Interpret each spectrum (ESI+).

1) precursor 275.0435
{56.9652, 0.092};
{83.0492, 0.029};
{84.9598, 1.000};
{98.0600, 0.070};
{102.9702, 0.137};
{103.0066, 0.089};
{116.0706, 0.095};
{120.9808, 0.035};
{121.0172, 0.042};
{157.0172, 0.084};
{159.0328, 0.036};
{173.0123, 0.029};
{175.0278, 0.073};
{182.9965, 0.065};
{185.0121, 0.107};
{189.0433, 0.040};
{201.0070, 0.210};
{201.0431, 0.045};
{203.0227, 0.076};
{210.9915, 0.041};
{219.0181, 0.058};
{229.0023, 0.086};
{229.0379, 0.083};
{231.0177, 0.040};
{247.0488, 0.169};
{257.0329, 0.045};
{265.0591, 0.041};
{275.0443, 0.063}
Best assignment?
Reads as calcium adduct ion (CaC9H15O7+). (p = 0.76). tR 0.9 min.

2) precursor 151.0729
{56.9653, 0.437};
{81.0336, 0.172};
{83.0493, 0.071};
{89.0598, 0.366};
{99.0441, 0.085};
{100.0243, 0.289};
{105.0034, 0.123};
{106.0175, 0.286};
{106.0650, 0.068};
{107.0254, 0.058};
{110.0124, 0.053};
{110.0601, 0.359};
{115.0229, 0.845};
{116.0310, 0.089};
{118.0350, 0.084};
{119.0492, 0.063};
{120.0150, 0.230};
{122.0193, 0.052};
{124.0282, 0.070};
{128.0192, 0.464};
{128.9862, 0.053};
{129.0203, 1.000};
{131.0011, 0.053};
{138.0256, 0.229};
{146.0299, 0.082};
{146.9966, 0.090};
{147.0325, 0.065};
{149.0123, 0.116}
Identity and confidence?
Low-mass fragments fit 110.0601 C6H8NO+, 106.0650 C7H8N+, 99.0441 C5H7O2+, 89.0598 C4H9O2+, 83.0493 C5H7O+, 81.0336 C5H5O+. tR 0.9 min.

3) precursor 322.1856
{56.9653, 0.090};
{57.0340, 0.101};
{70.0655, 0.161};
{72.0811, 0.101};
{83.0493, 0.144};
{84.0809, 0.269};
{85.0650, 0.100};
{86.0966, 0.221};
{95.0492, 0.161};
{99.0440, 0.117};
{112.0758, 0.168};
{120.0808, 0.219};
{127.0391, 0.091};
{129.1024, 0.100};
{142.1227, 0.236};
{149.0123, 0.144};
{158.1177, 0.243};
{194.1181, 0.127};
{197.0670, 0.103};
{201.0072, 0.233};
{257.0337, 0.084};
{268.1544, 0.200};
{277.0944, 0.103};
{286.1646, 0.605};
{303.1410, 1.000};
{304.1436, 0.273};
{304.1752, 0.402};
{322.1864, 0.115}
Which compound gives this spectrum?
Precursor loses H2O to 304.1752, 2 H2O to 286.1646, 3 H2O to 268.1544, C6H12O6 to 142.1227. Low-mass fragments fit 158.1177 C8H16NO2+, 142.1227 C8H16NO+, 129.1024 C6H13N2O+, 120.0808 C8H10N+, 112.0758 C6H10NO+, 99.0440 C5H7O2+, 95.0492 C6H7O+, 86.0966 C5H12N+, 85.0650 C5H9O+, 84.0809 C5H10N+, 83.0493 C5H7O+, 72.0811 C4H10N+, 70.0655 C4H8N+, 57.0340 C3H5O+. tR 0.9 min.

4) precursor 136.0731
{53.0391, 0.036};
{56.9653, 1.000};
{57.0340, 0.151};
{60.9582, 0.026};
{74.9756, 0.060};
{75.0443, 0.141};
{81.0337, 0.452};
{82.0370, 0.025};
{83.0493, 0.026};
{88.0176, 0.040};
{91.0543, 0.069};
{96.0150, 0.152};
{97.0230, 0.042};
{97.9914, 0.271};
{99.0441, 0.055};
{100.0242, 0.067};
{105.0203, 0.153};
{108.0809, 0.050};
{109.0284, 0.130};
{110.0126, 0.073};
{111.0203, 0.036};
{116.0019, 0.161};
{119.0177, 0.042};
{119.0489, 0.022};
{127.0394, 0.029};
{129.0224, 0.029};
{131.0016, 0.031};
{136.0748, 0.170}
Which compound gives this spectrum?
Composition C6H11NNaO+; not identified further. This ion alone may not settle the call. Some main peaks are unassigned, so the spectrum may be mixed. tR 0.9 min.

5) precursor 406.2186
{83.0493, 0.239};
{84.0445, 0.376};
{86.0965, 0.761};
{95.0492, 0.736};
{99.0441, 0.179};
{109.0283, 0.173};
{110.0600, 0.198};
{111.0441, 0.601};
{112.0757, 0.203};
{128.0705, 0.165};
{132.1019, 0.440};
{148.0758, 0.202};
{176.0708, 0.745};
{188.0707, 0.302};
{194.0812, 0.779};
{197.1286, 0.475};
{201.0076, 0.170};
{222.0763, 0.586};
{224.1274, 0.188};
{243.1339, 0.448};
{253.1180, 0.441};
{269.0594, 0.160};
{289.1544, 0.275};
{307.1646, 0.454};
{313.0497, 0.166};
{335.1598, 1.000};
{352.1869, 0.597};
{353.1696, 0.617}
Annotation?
Ranked ion formulas (unconfirmed): C17H32N3O8+ 0.10. Precursor loses 3 H2O to 352.1869. Low-mass fragments fit 132.1019 C6H14NO2+, 128.0705 C6H10NO2+, 112.0757 C6H10NO+, 111.0441 C6H7O2+, 110.0600 C6H8NO+, 109.0283 C6H5O2+, 99.0441 C5H7O2+, 95.0492 C6H7O+, 86.0965 C5H12N+, 84.0445 C4H6NO+, 83.0493 C5H7O+. tR 1.1 min.

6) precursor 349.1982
{74.0603, 0.042} "C3H8NO+";
{83.0493, 0.071} "C5H7O+";
{86.0965, 0.094} "C5H12N+";
{95.0491, 0.031};
{98.0601, 0.045} "C5H8NO+";
{99.0441, 0.034};
{110.0601, 0.037};
{120.0807, 0.058} "C8H10N+";
{132.1018, 0.102} "C6H14NO2+";
{136.0758, 0.376} "C8H10NO+";
{138.0914, 0.182} "C8H12NO+";
{154.0863, 0.111} "C8H12NO2+";
{157.1337, 0.042} "C8H17N2O+";
{158.0814, 0.050} "C7H12NO3+";
{172.0967, 0.098} "C8H14NO3+";
{182.0813, 0.033};
{184.0970, 0.033};
{188.0707, 0.055} "C11H10NO2+";
{189.0870, 0.030};
{201.0070, 0.047};
{201.0997, 0.030};
{203.1391, 0.073} "C9H19N2O3+";
{213.1234, 0.056} "C10H17N2O3+";
{249.1596, 0.234} "C14H21N2O2+";
{295.1647, 1.000} "C15H23N2O4+ (loss of 3 H2O)";
{296.1682, 0.077};
{313.1758, 0.070} "C15H25N2O5+ (loss of 2 H2O)";
{330.1538, 0.034}
Which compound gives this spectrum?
Tentative composition C15H29N2O7+. This ion alone may not settle the call. (p = 0.52). tR 1.0 min.

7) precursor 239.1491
{56.9652, 0.028};
{70.0654, 0.030};
{72.0811, 0.050};
{73.0287, 0.281} "C3H5O2+";
{87.0441, 0.029};
{89.0598, 1.000} "C4H9O2+";
{99.0440, 0.027};
{107.0702, 0.038};
{113.9638, 0.062};
{114.1026, 0.077};
{120.0808, 0.094};
{121.0842, 0.109};
{131.9744, 0.034};
{133.0860, 0.409};
{136.1121, 0.135};
{151.0968, 0.040} "C6H15O4+ (loss of C4H8O2)";
{154.9790, 0.071};
{161.1075, 0.056};
{166.0863, 0.047};
{167.0900, 0.121};
{177.1125, 0.041} "C8H17O4+ (loss of C2H6O2)";
{178.1341, 0.055};
{188.9845, 0.045};
{195.1228, 0.186} "C8H19O5+ (loss of C2H4O)";
{195.1608, 0.084};
{201.0064, 0.030};
{223.1182, 0.027};
{239.1469, 0.059} "precursor"
Identity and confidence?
Tentatively pentaethylene glycol, OCCOCCOCCOCCOCCO or a related isomer (C10H22O6, [M+H]+). This scan alone may not settle the call. (p = 0.54). tR 1.0 min.
Ranked candidates for C10H22O6 [M+H]+: pentaethylene glycol, OCCOCCOCCOCCOCCO (0.39); none of these (0.61)

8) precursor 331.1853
{57.0340, 0.473} "C3H5O+";
{72.0811, 0.573} "C4H10N+";
{82.0653, 0.307} "C5H8N+";
{83.0493, 0.759} "C5H7O+";
{84.0808, 0.344} "C5H10N+";
{86.0965, 0.988} "C5H12N+";
{89.0598, 0.562} "C4H9O2+";
{99.0441, 0.373} "C5H7O2+";
{100.0757, 0.474} "C5H10NO+";
{101.0597, 0.701} "C5H9O2+";
{126.0914, 0.590} "C7H12NO+";
{127.0390, 0.383} "C6H7O3+";
{129.1021, 0.528} "C6H13N2O+";
{136.0757, 0.493} "C8H10NO+";
{138.0915, 0.322} "C8H12NO+";
{142.1227, 0.922} "C8H16NO+";
{144.0807, 0.341} "C10H10N+";
{158.0814, 0.433} "C7H12NO3+";
{187.1079, 0.510} "C8H15N2O3+";
{187.1442, 0.509} "C9H19N2O2+";
{188.0918, 0.522} "C8H14NO4+";
{188.1281, 0.731} "C9H18NO3+";
{201.0069, 0.550};
{239.1391, 1.000} "C12H19N2O3+ (loss of C3H8O3)";
{286.1391, 0.562};
{295.1645, 0.742} "C15H23N2O4+ (loss of 2 H2O)";
{313.1772, 0.428} "C15H25N2O5+ (loss of H2O)";
{331.1862, 0.535} "precursor"
What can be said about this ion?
Tentative composition C15H27N2O6+. (p = 0.78). tR 1.0 min.

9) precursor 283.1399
{57.0704, 0.131} "C4H9+";
{69.0702, 0.137} "C5H9+";
{70.0654, 0.177} "C4H8N+";
{71.0858, 0.095} "C5H11+";
{72.0811, 0.285} "C4H10N+";
{81.0700, 0.093} "C6H9+";
{83.0856, 0.117} "C6H11+";
{89.0597, 0.909} "C4H9O2+";
{94.0651, 0.105} "C6H8N+";
{95.0855, 0.093} "C7H11+";
{97.0760, 0.095} "C5H9N2+";
{97.1012, 0.088} "C7H13+";
{99.0440, 0.095} "C5H7O2+";
{114.1026, 0.603} "C5H12N3+";
{119.0604, 0.177} "C7H7N2+";
{120.0808, 0.105} "C8H10N+";
{132.0808, 0.125} "C9H10N+";
{133.0859, 0.354};
{135.1168, 0.084} "C10H15+";
{136.1121, 1.000} "C9H14N+";
{153.1385, 0.084} "C9H17N2+";
{161.1074, 0.467} "C10H13N2+";
{178.0865, 0.085} "C10H12NO2+";
{178.1340, 0.553} "C10H16N3+";
{195.1604, 0.960} "C10H19N4+ (loss of C2O4)";
{201.0070, 0.118};
{239.1504, 0.439} "C11H19N4O2+ (loss of CO2)";
{283.1371, 0.225} "precursor"
Annotation?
Tentative composition C12H19N4O4+. This ion alone may not settle the call. (p = 0.51). tR 1.0 min.

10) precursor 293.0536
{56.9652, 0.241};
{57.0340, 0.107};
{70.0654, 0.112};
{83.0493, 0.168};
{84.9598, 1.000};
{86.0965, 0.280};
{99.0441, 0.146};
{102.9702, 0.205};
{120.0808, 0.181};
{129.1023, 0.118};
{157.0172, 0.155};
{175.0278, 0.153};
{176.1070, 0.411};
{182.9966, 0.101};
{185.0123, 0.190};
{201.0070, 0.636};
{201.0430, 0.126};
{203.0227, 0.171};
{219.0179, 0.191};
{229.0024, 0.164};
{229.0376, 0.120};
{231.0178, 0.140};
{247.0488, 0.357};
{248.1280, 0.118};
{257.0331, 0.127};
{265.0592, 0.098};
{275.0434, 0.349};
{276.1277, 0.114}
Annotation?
Reads as calcium adduct ion (CaC9H17O8+). (p = 0.59). tR 0.9 min.

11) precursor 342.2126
{57.0340, 0.170} "C3H5O+";
{70.0654, 0.143};
{72.0810, 0.161};
{83.0493, 0.286} "C5H7O+";
{86.0966, 0.135};
{87.0442, 0.368} "C4H7O2+";
{89.0598, 0.575} "C4H9O2+";
{99.0442, 0.231} "C5H7O2+";
{103.0390, 1.000} "C4H7O3+";
{127.0393, 0.192} "C6H7O3+";
{131.0704, 0.221} "C6H11O3+";
{133.0861, 0.364};
{138.0916, 0.133};
{147.0651, 0.134} "C6H11O4+";
{170.0488, 0.157};
{175.0969, 0.156} "C8H15O4+";
{177.1122, 0.219} "C8H17O4+";
{188.0593, 0.502};
{197.0669, 0.406};
{197.1286, 0.246};
{201.0070, 0.383};
{216.0547, 0.286};
{234.0640, 0.235};
{251.1502, 0.136};
{252.1207, 0.293};
{269.1586, 0.150} "C11H25O7+ (loss of C3H7NO)";
{296.0802, 0.290};
{297.1537, 0.606} "C12H25O8+ (loss of C2H7N)"
Best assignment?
Tentative composition C14H32NO8+. This scan alone may not settle the call. (p = 0.71). tR 0.8 min.

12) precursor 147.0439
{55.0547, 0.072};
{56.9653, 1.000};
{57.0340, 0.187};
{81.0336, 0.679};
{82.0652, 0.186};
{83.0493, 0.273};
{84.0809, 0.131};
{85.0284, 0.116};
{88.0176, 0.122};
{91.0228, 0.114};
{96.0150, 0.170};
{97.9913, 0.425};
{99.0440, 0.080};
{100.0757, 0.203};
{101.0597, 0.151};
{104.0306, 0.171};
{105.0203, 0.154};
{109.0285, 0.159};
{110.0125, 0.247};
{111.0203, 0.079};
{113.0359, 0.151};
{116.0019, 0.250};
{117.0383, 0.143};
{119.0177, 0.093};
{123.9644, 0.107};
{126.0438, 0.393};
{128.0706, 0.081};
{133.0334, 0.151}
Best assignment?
Precursor loses CH5N to 116.0019. Low-mass fragments fit 100.0757 C5H10NO+, 84.0809 C5H10N+, 83.0493 C5H7O+, 82.0652 C5H8N+, 81.0336 C5H5O+, 57.0340 C3H5O+, 55.0547 C4H7+. tR 0.9 min.

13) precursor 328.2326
{56.9652, 0.029};
{57.0340, 0.047} "C3H5O+";
{70.0655, 0.046};
{83.0492, 0.076} "C5H7O+";
{86.0965, 0.046};
{87.0442, 0.084} "C4H7O2+";
{89.0598, 1.000} "C4H9O2+";
{90.0629, 0.044};
{99.0440, 0.080} "C5H7O2+";
{101.0597, 0.041} "C5H9O2+";
{103.0390, 0.487} "C4H7O3+";
{103.0752, 0.038};
{107.0705, 0.034};
{127.0755, 0.031};
{133.0859, 0.633};
{134.0887, 0.031};
{147.0650, 0.038};
{177.1121, 0.187} "C8H17O4+";
{183.1127, 0.087};
{191.0915, 0.045};
{195.1232, 0.039};
{201.0068, 0.067};
{239.1494, 0.034};
{256.1154, 0.076};
{283.1748, 0.571} "C12H27O7+ (loss of C2H7N)";
{284.1784, 0.040};
{293.1226, 0.072};
{310.1766, 0.032}
Which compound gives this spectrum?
C14H34NO7+; most likely C14H30O7 as [M+NH4]+. No structure assigned. (p = 0.86). tR 1.1 min.
Ranked candidates for C14H30O7 [M+NH4]+: CCOCCOCCOCCOCCOCCOCCO (0.38); CCC(O)COCCOCCOCCOCCOCCO (0.04); none of these (0.58)

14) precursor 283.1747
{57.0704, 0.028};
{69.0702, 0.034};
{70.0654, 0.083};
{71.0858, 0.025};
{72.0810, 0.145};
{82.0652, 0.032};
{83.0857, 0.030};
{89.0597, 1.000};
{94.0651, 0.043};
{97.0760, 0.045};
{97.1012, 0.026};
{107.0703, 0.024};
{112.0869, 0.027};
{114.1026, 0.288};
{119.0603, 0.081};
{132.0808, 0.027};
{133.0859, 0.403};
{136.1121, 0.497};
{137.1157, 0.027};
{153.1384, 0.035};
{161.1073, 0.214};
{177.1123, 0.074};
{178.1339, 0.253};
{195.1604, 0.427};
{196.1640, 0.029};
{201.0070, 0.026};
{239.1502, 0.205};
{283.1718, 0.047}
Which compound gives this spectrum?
[M+H]+ of C12H26O7; best candidate, uncertain: Hexaethylene glycol, OCCOCCOCCOCCOCCOCCO. tR 1.1 min.

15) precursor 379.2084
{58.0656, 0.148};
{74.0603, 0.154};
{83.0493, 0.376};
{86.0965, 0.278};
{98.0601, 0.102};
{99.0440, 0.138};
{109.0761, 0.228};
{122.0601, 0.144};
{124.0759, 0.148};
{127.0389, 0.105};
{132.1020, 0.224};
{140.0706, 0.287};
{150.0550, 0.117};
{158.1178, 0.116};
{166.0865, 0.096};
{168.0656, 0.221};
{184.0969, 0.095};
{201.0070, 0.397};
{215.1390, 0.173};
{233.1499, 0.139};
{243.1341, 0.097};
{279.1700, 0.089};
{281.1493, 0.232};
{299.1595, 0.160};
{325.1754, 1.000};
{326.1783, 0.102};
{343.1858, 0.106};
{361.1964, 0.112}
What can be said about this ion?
Precursor loses C6H10O4 to 233.1499. Low-mass fragments fit 168.0656 C8H10NO3+, 158.1178 C8H16NO2+, 140.0706 C7H10NO2+, 132.1020 C6H14NO2+, 127.0389 C6H7O3+, 124.0759 C7H10NO+, 122.0601 C7H8NO+, 109.0761 C6H9N2+, 99.0440 C5H7O2+, 98.0601 C5H8NO+, 86.0965 C5H12N+, 83.0493 C5H7O+, 74.0603 C3H8NO+, 58.0656 C3H8N+. tR 1.1 min.

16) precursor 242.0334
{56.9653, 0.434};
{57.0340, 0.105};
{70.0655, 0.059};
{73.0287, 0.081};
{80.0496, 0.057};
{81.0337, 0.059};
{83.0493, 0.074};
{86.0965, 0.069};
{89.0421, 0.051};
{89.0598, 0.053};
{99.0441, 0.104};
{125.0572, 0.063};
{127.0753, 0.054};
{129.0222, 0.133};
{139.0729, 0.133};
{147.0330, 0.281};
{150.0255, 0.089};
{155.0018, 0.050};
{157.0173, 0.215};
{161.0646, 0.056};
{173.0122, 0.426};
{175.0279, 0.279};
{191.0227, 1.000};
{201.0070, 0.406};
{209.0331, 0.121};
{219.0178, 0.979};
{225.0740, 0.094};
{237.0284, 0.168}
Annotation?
Low-mass fragments fit 99.0441 C5H7O2+, 89.0598 C4H9O2+, 86.0965 C5H12N+, 83.0493 C5H7O+, 81.0337 C5H5O+, 80.0496 C5H6N+, 73.0287 C3H5O2+, 70.0655 C4H8N+, 57.0340 C3H5O+. tR 0.9 min.

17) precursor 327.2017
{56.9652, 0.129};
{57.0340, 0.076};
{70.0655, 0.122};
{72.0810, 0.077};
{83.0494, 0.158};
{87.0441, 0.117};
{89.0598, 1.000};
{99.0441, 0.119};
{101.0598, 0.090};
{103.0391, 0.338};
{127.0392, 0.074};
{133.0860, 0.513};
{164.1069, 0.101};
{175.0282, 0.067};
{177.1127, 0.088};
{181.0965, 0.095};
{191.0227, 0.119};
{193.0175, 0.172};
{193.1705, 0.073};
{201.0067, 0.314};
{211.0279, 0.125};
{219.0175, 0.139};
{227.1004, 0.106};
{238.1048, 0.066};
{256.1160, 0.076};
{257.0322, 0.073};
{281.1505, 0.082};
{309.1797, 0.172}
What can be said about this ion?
Low-mass fragments fit 164.1069 C10H14NO+, 127.0392 C6H7O3+, 103.0391 C4H7O3+, 101.0598 C5H9O2+, 99.0441 C5H7O2+, 89.0598 C4H9O2+, 87.0441 C4H7O2+, 83.0494 C5H7O+, 72.0810 C4H10N+, 70.0655 C4H8N+, 57.0340 C3H5O+. tR 0.9 min.

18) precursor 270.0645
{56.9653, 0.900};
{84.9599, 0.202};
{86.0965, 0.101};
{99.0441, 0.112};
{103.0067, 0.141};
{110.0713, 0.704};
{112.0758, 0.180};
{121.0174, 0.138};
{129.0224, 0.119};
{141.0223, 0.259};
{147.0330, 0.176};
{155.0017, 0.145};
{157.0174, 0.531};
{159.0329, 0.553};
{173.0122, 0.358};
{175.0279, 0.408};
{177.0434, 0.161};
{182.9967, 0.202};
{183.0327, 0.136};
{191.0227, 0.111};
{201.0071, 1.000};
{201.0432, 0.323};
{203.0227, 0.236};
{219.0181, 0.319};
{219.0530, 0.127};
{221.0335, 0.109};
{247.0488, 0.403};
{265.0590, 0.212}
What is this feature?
Reads as calcium adduct ion (CaC10H16NO5+). (p = 0.63). tR 1.0 min.

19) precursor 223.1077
{56.9652, 0.140};
{57.0340, 0.029};
{73.0287, 0.369} "C3H5O2+";
{84.0809, 0.021};
{87.0440, 0.022};
{89.0597, 0.193};
{109.0760, 0.020};
{115.0753, 0.027};
{120.0808, 1.000} "C8H10N+";
{121.0842, 0.029};
{129.0222, 0.047};
{133.0859, 0.071};
{147.0328, 0.098};
{154.9792, 0.020};
{157.0172, 0.053};
{166.0863, 0.538} "C9H12NO2+ (loss of C2H3NO)";
{173.0122, 0.081};
{175.0279, 0.070};
{176.1070, 0.058};
{177.1018, 0.168} "C10H13N2O+ (loss of CH2O2)";
{179.1543, 0.028};
{182.9964, 0.022};
{191.0227, 0.186};
{195.1236, 0.029};
{201.0070, 0.107};
{209.0332, 0.024};
{219.0178, 0.087};
{223.1088, 0.027} "precursor"
Best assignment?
Tentatively Glycyl-phenylalanine, NCC(=O)NC(Cc1ccccc1)C(=O)O or a related isomer (C11H14N2O3, [M+H]+). Class: Carboxylic acids and derivatives. (p = 0.58). tR 0.9 min.
Ranked candidates for C11H14N2O3 [M+H]+: Glycyl-phenylalanine, NCC(=O)NC(Cc1ccccc1)C(=O)O (0.58); 2-(methylcarbamoylamino)-3-phenylpropanoic acid, CNC(=O)NC(Cc1ccccc1)C(=O)O (0.04); none of these (0.38)

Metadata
Organism or sample type: Homo sapiens
Acquired on: Q Exactive
Study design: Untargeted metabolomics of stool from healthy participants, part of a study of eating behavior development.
Extract: ethanol-water (9:1)
Material: stool
Clinical group: healthy
Method: C18 RP-UHPLC, Q Exactive, positive mode
Dataset: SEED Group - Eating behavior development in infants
